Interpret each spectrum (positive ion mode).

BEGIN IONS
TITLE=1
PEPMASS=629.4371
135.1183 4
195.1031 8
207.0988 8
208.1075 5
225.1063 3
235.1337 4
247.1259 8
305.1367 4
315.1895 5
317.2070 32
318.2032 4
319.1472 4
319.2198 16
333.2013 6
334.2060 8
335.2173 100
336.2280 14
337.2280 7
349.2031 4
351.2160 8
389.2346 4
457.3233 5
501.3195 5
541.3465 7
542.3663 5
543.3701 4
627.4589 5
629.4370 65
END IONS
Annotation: Ion formula probably C36H62NaO7+. The call may need more than this one scan. RT = 7.7 min

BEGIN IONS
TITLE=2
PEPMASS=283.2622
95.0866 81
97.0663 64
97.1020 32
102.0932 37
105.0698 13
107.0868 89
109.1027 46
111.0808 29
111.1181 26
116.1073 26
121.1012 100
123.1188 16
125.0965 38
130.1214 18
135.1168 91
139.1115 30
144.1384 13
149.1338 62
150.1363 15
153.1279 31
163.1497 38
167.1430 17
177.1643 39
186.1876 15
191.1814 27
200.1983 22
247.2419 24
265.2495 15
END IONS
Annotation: Likely the lipid FA 18:1 (C18H34O2, [M+H]+). RT = 7.8 min

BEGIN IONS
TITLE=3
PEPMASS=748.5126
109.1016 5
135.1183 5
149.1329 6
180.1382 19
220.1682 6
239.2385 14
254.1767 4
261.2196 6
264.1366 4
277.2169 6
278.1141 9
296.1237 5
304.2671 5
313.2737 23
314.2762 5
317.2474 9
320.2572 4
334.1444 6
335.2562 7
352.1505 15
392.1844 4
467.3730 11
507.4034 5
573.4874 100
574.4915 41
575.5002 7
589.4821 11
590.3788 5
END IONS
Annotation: Likely formula C39H74NO10P ([M+H]+, ion C39H75NO10P+). (p = 0.78). RT = 8.2 min.
Assigned peaks: 109.1016: C8H13+ | 149.1329: C11H17+ | 180.1382: C11H18NO+ | 239.2385: C16H31O+ | 277.2169: C18H29O2+ | 278.1141: C11H21NO5P+ | 313.2737: C19H37O3+ | 317.2474: C21H33O2+ | 334.1444: C21H20NO3+ | 352.1505: C18H24O7+• | 467.3730: C28H51O5+ | 507.4034: C31H55O5+ | 573.4874: C37H65O4+ loss of C2H10NO6P | 589.4821: C37H65O5+ loss of C2H10NO5P

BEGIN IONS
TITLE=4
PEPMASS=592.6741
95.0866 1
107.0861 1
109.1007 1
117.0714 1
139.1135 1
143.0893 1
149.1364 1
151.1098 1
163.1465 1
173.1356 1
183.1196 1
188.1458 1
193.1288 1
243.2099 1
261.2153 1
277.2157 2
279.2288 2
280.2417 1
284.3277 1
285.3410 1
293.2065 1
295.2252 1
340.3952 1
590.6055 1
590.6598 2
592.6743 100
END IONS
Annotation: The ion is C41H86N+. This scan alone may not settle the call. RT = 7.9 min

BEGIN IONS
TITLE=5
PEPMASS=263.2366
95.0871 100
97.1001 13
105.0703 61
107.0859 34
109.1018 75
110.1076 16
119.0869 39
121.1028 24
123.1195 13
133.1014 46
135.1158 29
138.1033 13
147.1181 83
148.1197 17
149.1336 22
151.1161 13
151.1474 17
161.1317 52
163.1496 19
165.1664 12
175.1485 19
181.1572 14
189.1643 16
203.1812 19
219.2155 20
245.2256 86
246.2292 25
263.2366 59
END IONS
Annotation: The ion is C18H31O+. This scan alone may not settle the call. RT = 7.4 min

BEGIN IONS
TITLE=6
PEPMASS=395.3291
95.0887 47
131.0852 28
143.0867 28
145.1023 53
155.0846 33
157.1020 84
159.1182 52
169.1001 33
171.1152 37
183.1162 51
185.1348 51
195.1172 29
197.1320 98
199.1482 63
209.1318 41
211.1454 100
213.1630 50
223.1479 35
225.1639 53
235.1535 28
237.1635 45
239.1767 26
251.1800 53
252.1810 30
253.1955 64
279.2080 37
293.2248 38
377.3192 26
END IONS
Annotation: The ion is C28H43O+. (p = 1.00). RT = 7.9 min.
Structure candidates, most likely first: Cerevisterol, CC(C)C(C)C=CC(C)C1CCC2C3=CC(O)C4(O)CC(O)CCC4(C)C3CCC21C as [M+H-2H2O]+: 0.17 | ergosta-5,7,22,24(28)-tetraen-3beta-ol, C=C(C=CC(C)C1CCC2C3=CC=C4CC(O)CCC4(C)C3CCC21C)C(C)C as [M+H]+: 0.14 | 2beta,3beta,12alpha-trihydroxyergosta-7,22-diene, CC(C)C(C)C=CC(C)C1CCC2C3=CCC4CC(O)C(O)CC4(C)C3CC(O)C21C as [M+H-2H2O]+: 0.06 | something else: 0.63
Assigned peaks: 131.0852: C10H11+ | 143.0867: C11H11+ | 145.1023: C11H13+ | 157.1020: C12H13+ | 183.1162: C14H15+ | 195.1172: C15H15+ | 197.1320: C15H17+ loss of C13H26O | 199.1482: C15H19+ loss of C13H24O | 209.1318: C16H17+ loss of C12H26O | 213.1630: C16H21+ loss of C12H22O | 223.1479: C17H19+ loss of C11H24O | 225.1639: C17H21+ loss of C11H22O | 237.1635: C18H21+ loss of C10H22O | 251.1800: C19H23+ loss of C9H20O | 253.1955: C19H25+ loss of C9H18O | 377.3192: C28H41+ loss of H2O

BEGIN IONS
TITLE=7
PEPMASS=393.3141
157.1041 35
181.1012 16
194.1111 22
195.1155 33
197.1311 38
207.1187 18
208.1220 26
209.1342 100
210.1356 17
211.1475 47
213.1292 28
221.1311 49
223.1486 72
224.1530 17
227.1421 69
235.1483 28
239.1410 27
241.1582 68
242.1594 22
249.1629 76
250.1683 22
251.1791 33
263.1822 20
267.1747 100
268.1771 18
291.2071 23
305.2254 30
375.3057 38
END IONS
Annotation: Ion formula probably C28H41O+. This ion alone may not settle the call. RT = 7.6 min

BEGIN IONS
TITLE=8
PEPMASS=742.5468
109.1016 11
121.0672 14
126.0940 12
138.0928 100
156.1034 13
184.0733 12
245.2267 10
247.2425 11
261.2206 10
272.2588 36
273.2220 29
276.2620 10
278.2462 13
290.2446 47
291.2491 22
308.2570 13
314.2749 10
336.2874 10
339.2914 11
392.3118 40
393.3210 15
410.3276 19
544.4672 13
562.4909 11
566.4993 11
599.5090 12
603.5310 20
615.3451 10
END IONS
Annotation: Ion formula probably C41H76NO10+. (p = 0.56). RT = 8.1 min.
Assigned peaks: 109.1016: C8H13+ | 184.0733: C9H12O4+• | 245.2267: C18H29+ | 247.2425: C18H31+ | 261.2206: C18H29O+ | 272.2588: C16H34NO2+ | 273.2220: C19H29O+ | 339.2914: C21H39O3+ | 393.3210: C21H45O6+ | 410.3276: C24H44NO4+ | 544.4672: C39H60O+•

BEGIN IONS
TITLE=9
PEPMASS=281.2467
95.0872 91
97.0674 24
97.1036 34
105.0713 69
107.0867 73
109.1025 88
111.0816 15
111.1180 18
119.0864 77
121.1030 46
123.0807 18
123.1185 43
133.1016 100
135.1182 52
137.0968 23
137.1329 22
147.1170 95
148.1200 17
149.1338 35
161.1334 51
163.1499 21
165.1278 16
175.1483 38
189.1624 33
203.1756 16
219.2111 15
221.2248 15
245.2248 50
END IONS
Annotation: The ion is C18H33O2+. This ion alone may not settle the call. RT = 7.4 min

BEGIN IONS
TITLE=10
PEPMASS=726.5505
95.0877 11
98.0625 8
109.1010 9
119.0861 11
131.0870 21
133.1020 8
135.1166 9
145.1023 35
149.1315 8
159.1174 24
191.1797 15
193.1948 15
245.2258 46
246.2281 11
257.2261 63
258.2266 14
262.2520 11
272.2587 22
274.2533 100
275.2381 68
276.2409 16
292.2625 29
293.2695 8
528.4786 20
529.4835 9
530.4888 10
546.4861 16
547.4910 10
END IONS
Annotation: Likely formula C41H75NO9 ([M+H]+, ion C41H76NO9+). (p = 0.95). RT = 8.0 min.
Assigned peaks: 109.1010: C8H13+ | 119.0861: C9H11+ | 133.1020: C10H13+ | 135.1166: C10H15+ | 145.1023: C11H13+ | 159.1174: C12H15+ | 191.1797: C14H23+ | 193.1948: C14H25+ | 245.2258: C18H29+ | 257.2261: C19H29+ | 262.2520: C18H32N+ | 272.2587: C16H34NO2+ | 274.2533: C19H32N+ | 275.2381: C19H31O+ | 292.2625: C19H34NO+ | 528.4786: C35H62NO2+ loss of C6H14O7 | 547.4910: C39H63O+ loss of C2H13NO8

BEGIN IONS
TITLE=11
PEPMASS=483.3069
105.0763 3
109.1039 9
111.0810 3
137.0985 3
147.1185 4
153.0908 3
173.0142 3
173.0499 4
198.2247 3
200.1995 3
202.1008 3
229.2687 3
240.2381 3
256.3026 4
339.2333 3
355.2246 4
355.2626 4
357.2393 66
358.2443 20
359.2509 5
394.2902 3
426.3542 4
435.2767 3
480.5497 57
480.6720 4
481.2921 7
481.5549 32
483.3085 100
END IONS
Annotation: Ion formula probably C28H44NaO5+. This scan alone may not settle the call. RT = 7.4 min

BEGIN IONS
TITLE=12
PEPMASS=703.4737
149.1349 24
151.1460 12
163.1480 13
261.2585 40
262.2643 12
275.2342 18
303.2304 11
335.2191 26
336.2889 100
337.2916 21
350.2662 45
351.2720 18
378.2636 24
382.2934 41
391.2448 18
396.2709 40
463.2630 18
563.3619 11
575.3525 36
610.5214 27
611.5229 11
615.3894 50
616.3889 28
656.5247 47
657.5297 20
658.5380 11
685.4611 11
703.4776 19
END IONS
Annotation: Low-mass fragments fit 163.1480 C12H19+. No formula scored well. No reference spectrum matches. RT = 7.6 min

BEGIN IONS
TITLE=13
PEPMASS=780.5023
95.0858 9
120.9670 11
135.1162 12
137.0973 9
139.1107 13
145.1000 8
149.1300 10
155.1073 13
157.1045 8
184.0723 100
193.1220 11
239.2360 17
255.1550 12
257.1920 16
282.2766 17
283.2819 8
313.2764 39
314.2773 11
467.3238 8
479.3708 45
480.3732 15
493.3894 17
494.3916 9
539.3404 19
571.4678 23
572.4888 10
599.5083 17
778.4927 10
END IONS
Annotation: Low-mass fragments fit 155.1073 C9H15O2+, 135.1162 C10H15+, 95.0858 C7H11+. No formula scored well. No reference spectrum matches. RT = 7.5 min

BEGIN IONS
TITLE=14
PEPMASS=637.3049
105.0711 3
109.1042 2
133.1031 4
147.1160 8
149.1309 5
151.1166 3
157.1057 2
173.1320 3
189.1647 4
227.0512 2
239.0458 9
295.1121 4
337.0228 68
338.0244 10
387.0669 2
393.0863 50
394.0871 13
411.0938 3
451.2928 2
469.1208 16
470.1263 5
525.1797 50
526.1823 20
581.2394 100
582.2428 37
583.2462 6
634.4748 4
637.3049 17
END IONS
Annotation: Ion formula probably C33H51O8P2+. (p = 0.58). RT = 7.5 min.
Structure candidates for C33H50O8P2 [M+H]+, most likely first: CC(C)(C)c1ccc(OP2(=O)OCC3(CO2)COP(=O)(Oc2ccc(C(C)(C)C)cc2C(C)(C)C)OC3)c(C(C)(C)C)c1: 0.47 | something else: 0.53
Assigned peaks: 189.1647: C14H21+ | 239.0458: C4H17O7P2+ | 337.0228: C11H15O8P2+ | 393.0863: C15H23O8P2+ | 469.1208: C21H27O8P2+ loss of C12H24 | 525.1797: C25H35O8P2+ loss of C8H16 | 637.3049: precursor

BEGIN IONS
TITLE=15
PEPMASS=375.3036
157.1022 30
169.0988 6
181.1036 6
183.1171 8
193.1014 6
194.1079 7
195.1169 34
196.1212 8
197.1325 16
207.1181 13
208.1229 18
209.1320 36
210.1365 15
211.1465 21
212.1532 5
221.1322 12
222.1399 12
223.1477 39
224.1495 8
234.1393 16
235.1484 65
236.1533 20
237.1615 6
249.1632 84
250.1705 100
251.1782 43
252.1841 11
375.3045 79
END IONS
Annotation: Ion formula probably C28H39+. This scan alone may not settle the call. (p = 0.86). RT = 7.9 min.
Assigned peaks: 157.1022: C12H13+ | 183.1171: C14H15+ loss of C14H24 | 193.1014: C15H13+ loss of C13H26 | 195.1169: C15H15+ loss of C13H24 | 197.1325: C15H17+ loss of C13H22 | 207.1181: C16H15+ loss of C12H24 | 209.1320: C16H17+ loss of C12H22 | 221.1322: C17H17+ loss of C11H22 | 222.1399: C17H18+• | 223.1477: C17H19+ loss of C11H20 | 235.1484: C18H19+ loss of C10H20 | 249.1632: C19H21+ loss of C9H18 | 375.3045: precursor

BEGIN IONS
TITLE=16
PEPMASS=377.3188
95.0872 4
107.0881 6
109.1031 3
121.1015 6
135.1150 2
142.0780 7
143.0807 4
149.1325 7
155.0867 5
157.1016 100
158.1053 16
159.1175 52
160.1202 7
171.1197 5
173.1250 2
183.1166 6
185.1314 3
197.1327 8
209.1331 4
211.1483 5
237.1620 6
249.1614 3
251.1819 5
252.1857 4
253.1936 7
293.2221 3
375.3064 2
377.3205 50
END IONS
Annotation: Ion formula probably C28H41+. (p = 0.75). RT = 8.0 min.
Assigned peaks: 121.1015: C9H13+ | 149.1325: C11H17+ | 155.0867: C12H11+ | 157.1016: C12H13+ | 159.1175: C12H15+ | 183.1166: C14H15+ loss of C14H26 | 197.1327: C15H17+ loss of C13H24 | 209.1331: C16H17+ loss of C12H24 | 211.1483: C16H19+ loss of C12H22 | 377.3205: precursor

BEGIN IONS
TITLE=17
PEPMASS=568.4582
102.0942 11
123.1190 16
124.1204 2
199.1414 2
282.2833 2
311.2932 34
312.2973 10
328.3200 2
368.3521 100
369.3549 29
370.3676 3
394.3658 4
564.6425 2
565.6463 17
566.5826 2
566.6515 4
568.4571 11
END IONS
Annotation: The ion is C33H62NO6+. This scan alone may not settle the call. RT = 7.3 min

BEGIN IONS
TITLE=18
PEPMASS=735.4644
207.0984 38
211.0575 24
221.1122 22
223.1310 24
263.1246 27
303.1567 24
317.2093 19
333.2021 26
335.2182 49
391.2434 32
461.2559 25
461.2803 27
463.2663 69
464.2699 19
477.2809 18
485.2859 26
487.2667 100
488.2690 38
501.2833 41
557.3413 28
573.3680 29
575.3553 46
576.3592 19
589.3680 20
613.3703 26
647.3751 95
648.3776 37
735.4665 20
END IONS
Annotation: Ion formula probably C39H68NaO11+. (p = 0.51). RT = 7.3 min.
Assigned peaks: 207.0984: C10H16NaO3+ | 211.0575: C8H12NaO5+ | 223.1310: C11H20NaO3+ | 263.1246: C13H20NaO4+ | 303.1567: C16H24NaO4+ | 317.2093: C18H30NaO3+ | 335.2182: C18H32NaO4+ | 391.2434: C30H31+ | 463.2663: C24H40NaO7+ | 477.2809: C25H42NaO7+ | 485.2859: C27H42NaO6+ | 487.2667: C26H40NaO7+ | 501.2833: C27H42NaO7+ | 575.3553: C31H52NaO8+ loss of C8H16O3 | 647.3751: C34H56NaO10+ loss of C5H12O | 735.4665: precursor

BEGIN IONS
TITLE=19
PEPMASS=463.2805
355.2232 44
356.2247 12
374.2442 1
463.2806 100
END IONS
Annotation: Likely formula C28H40O4 ([M+Na]+, ion C28H40NaO4+). (p = 0.75). RT = 7.7 min.
Structure candidates for C28H40O4 [M+Na]+, most likely first: Jiangxienone, CC(C)C(C)C=CC(C)C1CCC2C(=CC(=O)OC3(C)CCC=CC3=O)C(=O)CCC21C: 0.48 | something else: 0.52
Assigned peaks: 355.2232: C21H32NaO3+ loss of C7H8O | 463.2806: precursor

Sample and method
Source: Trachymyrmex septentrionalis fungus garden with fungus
MS platform: maXis
Run details: extract: dichloromethane-methanol 2:1; strain: JKS1884; material: fungus garden; method: C18 reverse phase, ESI positive, maXis Q-TOF
Project: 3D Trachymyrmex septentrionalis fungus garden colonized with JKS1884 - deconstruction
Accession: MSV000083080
